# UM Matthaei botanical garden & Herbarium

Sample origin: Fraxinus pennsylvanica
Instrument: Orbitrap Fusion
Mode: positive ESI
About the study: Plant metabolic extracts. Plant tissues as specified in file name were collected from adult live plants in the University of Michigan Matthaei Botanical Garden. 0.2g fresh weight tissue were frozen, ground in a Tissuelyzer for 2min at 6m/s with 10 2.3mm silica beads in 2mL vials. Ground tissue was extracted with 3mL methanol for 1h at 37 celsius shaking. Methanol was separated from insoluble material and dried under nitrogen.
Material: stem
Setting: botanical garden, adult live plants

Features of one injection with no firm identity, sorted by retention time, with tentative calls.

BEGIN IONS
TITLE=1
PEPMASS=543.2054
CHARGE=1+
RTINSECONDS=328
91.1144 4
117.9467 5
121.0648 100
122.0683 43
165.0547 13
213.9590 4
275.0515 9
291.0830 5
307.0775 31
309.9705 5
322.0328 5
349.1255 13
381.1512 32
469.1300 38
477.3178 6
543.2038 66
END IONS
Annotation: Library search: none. No formula scored well. Neutral losses: C6H10O5 to 381.1512. By mass alone: 121.0648 C8H9O+.

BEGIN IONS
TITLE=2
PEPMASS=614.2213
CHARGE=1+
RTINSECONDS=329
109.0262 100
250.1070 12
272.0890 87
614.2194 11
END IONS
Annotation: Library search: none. Formula candidates: C29H37NNaO12+ (score 0.28, explains 93%).

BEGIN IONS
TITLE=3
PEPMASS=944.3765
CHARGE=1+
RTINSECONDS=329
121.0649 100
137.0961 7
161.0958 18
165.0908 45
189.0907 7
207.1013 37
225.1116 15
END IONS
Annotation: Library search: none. No formula scored well. By mass alone: 137.0961 C9H13O+, 121.0649 C8H9O+.
